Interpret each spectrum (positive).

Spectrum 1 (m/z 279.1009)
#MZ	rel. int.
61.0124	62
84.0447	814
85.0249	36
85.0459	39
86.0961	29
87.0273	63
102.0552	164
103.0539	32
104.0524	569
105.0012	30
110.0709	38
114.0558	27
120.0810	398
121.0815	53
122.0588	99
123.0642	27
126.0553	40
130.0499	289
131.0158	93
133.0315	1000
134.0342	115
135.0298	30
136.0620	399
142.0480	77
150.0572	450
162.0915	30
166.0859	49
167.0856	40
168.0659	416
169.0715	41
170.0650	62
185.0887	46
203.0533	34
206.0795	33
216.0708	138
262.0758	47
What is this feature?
[M+H]+ of C10H18N2O5S, probably gamma-Glutamylmethionine, CSCCC(NC(=O)CCC(N)C(=O)O)C(=O)O. Confidence 0.77. RT 30 s.
Structure candidates for C10H18N2O5S [M+H]+, most likely first: 0.77 gamma-Glutamylmethionine, CSCCC(NC(=O)CCC(N)C(=O)O)C(=O)O; 0.23 not listed
Assigned peaks: 84.0447 C4H6NO+; 102.0552 C4H8NO2+ from *CCC(N)C(=O)O; 104.0524 C4H10NS+; 120.0810 C8H10N+; 122.0588 C7H8NO+; 126.0553 C6H8NO2+; 130.0499 C5H8NO3+ from *C(=O)CCC(N)C(=O)O; 131.0158 C5H7O2S+; 133.0315 C5H9O2S+ from *C(CCSC)C(=O)O; 136.0620 C7H8N2O+•; 150.0572 C5H12NO2S+ from *NC(CCSC)C(=O)O; 166.0859 C9H12NO2+; 168.0659 C8H10NO3+

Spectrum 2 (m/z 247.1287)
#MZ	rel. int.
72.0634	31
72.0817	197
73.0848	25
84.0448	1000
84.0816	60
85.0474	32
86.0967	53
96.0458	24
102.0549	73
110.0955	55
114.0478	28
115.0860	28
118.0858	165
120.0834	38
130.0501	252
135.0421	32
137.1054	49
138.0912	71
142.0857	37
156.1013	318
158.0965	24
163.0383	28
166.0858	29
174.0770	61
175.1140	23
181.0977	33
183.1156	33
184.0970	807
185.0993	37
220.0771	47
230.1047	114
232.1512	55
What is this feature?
[M+H]+ of C10H18N2O5; best candidate, uncertain: gamma-glutamylvaline, CC(C)C(NC(=O)CCC(N)C(=O)O)C(=O)O. Class: Carboxylic acids and derivatives. Confidence 0.54. RT 30 s.
Structure candidates for C10H18N2O5 [M+H]+, most likely first: 0.54 gamma-glutamylvaline, CC(C)C(NC(=O)CCC(N)C(=O)O)C(=O)O; 0.04 2-amino-5-[[(1S)-1-carboxybutyl]amino]-5-oxopentanoic acid, CCCC(NC(=O)CCC(N)C(=O)O)C(=O)O; 0.03 H-glu-val-oh, CC(C)C(NC(=O)C(N)CCC(=O)O)C(=O)O; 0.39 not listed
Assigned peaks: 84.0448 C4H6NO+; 84.0816 C5H10N+; 86.0967 C5H12N+; 102.0549 C4H8NO2+; 110.0955 C7H12N+; 118.0858 C5H12NO2+; 130.0501 C5H8NO3+; 138.0912 C8H12NO+; 156.1013 C8H14NO2+ loss of C2H5NO3; 184.0970 C9H14NO3+ loss of CH5NO2

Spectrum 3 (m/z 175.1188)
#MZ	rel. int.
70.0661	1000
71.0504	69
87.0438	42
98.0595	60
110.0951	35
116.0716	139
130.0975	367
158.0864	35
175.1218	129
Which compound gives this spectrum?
[M+H]+ of C6H14N4O2, probably Arginine, NC(N)=NCCCC(N)C(=O)O. RT 15 s.

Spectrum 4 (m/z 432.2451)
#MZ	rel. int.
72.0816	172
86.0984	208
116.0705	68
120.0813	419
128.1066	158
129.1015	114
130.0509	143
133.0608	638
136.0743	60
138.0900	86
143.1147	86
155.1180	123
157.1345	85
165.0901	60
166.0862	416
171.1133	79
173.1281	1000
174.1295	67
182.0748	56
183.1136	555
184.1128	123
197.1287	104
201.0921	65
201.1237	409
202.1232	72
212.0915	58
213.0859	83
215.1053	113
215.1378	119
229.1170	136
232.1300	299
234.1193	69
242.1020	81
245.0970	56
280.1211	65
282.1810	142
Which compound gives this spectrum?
Best ion formula, uncertain: C18H34N5O7+. This spectrum alone may not be enough to confirm it. Confidence 0.63. RT 37 s.
Assigned peaks: 116.0705 C5H10NO2+; 120.0813 C8H10N+; 128.1066 C7H14NO+; 129.1015 C6H13N2O+; 133.0608 C4H9N2O3+; 155.1180 C8H15N2O+; 165.0901 C10H13O2+; 166.0862 C9H12NO2+; 171.1133 C8H15N2O2+; 173.1281 C8H17N2O2+; 197.1287 C10H17N2O2+; 201.1237 C9H17N2O3+; 212.0915 C10H14NO4+; 213.0859 C9H13N2O4+; 215.1053 C14H15O2+; 215.1378 C10H19N2O3+; 229.1170 C10H17N2O4+; 234.1193 C7H16N5O4+; 242.1020 C11H16NO5+; 282.1810 C14H24N3O3+

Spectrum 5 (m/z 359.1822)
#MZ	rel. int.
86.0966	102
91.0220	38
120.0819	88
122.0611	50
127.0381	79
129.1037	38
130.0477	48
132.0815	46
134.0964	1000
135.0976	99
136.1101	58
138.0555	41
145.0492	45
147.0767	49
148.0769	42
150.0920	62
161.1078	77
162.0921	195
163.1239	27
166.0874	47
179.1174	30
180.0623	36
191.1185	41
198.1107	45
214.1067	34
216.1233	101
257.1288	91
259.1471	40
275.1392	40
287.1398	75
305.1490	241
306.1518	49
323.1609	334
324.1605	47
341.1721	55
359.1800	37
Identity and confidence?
Likely formula C16H26N2O7 ([M+H]+, ion C16H27N2O7+). Confidence 0.81. RT 34 s.
Structure candidates for C16H26N2O7 [M+H]+, most likely first: 0.15 O=Cc1ccc(CO)n1CCCCNCC(=O)C(O)C(O)C(O)CO (in silico); 0.85 not listed
Assigned peaks: 86.0966 C5H12N+; 127.0381 C6H7O3+; 134.0964 C9H12N+; 138.0555 C7H8NO2+; 145.0492 C6H9O4+; 147.0767 C5H11N2O3+; 150.0920 C9H12NO+; 161.1078 C10H13N2+; 216.1233 C10H18NO4+; 257.1288 C15H17N2O2+; 275.1392 C15H19N2O3+ loss of CH8O4; 305.1490 C16H21N2O4+ loss of 3 H2O; 359.1800 precursor

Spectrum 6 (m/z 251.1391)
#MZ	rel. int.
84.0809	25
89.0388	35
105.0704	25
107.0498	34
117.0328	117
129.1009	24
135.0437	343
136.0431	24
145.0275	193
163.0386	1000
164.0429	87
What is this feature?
[M+H]+ of C13H18N2O3, probably Caffeoyl putrescin, NCCCCNC(=O)C=Cc1ccc(O)c(O)c1. Class: Cinnamic acids and derivatives. Confidence 0.88. RT 42 s.
Structure candidates for C13H18N2O3 [M+H]+, most likely first: 0.88 Caffeoyl putrescin, NCCCCNC(=O)C=Cc1ccc(O)c(O)c1; 0.12 not listed
Assigned peaks: 117.0328 C8H5O+; 135.0437 C8H7O2+ from *C=Cc1ccc(O)c(O)c1; 163.0386 C9H7O3+ caffeoyl acylium

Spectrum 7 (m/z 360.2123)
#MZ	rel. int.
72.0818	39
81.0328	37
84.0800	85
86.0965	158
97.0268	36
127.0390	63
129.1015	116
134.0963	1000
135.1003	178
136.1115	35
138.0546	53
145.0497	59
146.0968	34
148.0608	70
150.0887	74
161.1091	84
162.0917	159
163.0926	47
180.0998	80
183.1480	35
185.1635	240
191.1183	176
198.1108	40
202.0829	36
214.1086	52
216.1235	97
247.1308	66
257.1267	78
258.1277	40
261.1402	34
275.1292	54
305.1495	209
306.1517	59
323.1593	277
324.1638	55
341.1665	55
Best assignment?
Low-mass fragments fit 138.0546 C7H8NO2+, 134.0963 C9H12N+, 127.0390 C6H7O3+, 86.0965 C5H12N+, 84.0800 C5H10N+. RT 43 s.

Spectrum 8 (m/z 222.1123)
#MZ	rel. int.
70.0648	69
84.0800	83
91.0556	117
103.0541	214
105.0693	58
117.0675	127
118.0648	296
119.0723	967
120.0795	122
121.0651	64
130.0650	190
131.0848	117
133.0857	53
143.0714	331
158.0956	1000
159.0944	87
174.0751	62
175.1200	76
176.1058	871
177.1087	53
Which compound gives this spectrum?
[M+H]+ of C12H15NO3; best candidate, uncertain: 2-(2-oxopropylamino)-3-phenylpropanoic acid, CC(=O)CNC(Cc1ccccc1)C(=O)O. Confidence 0.62. RT 44 s.
Structure candidates for C12H15NO3 [M+H]+, most likely first: 0.62 2-(2-oxopropylamino)-3-phenylpropanoic acid, CC(=O)CNC(Cc1ccccc1)C(=O)O; 0.38 not listed
Assigned peaks: 70.0648 C4H8N+; 84.0800 C5H10N+; 103.0541 C8H7+; 105.0693 C8H9+; 118.0648 C8H8N+; 119.0723 C8H9N+•; 121.0651 C8H9O+; 130.0650 C9H8N+ loss of C3H8O3; 131.0848 C10H11+ loss of C2H5NO3; 158.0956 C11H12N+ loss of CH2O2 + H2O; 176.1058 C11H14NO+ loss of CH2O2

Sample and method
Source given for the study: food metagenome
Instrument: maXis
Preparation in this study: Standard ethanol extraction; C18 reversed-phase UHPLC on a Bruker maXis Impact, positive-mode LC-MS/MS.
Run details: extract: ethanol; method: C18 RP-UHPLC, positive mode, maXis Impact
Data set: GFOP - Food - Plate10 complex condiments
Tags: Global FoodOmics, GFOP, food, complex, condiment, metabolome
